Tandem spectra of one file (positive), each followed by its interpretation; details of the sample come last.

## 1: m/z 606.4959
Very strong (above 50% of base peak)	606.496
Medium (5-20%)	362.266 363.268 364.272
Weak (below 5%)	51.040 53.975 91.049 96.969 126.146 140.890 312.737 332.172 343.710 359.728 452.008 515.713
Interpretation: Tentative composition C35H67NNaO5+. What was isolated is the M+2 isotope of that ion. Observed at 786 s.

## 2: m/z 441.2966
Very strong (above 50% of base peak)	315.155 [C17H24NaO4+]
Medium (5-20%)	57.008 64.977 66.948 75.950 112.881 189.014 [C8H6NaO4+] 246.969 315.122 429.184
Interpretation: [M+Na]+ of C26H42O4; a weak lead is Diisononyl phthalate, CC(C)CCCCCCOC(=O)c1ccccc1C(=O)OCCCCCCC(C)C or something close to it. Class: Benzene and substituted derivatives. (p = 0.53). Observed at 818 s.
Structure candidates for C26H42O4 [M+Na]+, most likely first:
- 53% Diisononyl phthalate, CC(C)CCCCCCOC(=O)c1ccccc1C(=O)OCCCCCCC(C)C
- 5% Dinonyl phthalate, CCCCCCCCCOC(=O)c1ccccc1C(=O)OCCCCCCCCC
- 3% CCCCC(CC)CCOC(=O)c1ccccc1C(=O)OCC(C)CCC(C)CC
- 39% something else

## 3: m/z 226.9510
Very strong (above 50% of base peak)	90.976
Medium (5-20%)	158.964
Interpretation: Likely salt cluster ion: C3H3O6Na4+. This scan alone may not settle the call. (p = 0.95). Observed at 825 s.

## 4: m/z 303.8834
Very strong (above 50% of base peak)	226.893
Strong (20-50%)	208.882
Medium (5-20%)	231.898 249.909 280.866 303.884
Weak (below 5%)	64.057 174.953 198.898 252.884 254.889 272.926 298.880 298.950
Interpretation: Reads as inorganic or metal-containing ion. (p = 0.80). Observed at 858 s.

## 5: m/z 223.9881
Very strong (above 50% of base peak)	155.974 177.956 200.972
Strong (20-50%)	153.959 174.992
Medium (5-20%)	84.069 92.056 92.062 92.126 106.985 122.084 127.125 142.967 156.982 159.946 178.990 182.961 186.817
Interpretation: Reads as inorganic or metal-containing ion. (p = 0.80). Observed at 866 s.

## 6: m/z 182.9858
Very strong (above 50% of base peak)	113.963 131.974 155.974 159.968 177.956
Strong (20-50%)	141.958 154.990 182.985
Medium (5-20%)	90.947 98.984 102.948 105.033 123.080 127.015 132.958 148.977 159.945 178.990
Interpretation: Reads as inorganic or metal-containing ion. (p = 0.80). Observed at 879 s.

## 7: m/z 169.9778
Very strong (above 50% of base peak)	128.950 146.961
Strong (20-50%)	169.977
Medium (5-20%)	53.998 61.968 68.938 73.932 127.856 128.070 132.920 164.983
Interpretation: Reads as inorganic or metal-containing ion. (p = 0.80). Observed at 887 s.

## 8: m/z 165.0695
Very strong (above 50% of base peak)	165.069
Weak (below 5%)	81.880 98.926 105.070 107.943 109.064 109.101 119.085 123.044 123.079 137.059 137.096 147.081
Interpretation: No formula scored well. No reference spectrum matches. Observed at 954 s.

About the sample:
Mass spectrometer: Q Exactive
This injection: run type: blank
Study: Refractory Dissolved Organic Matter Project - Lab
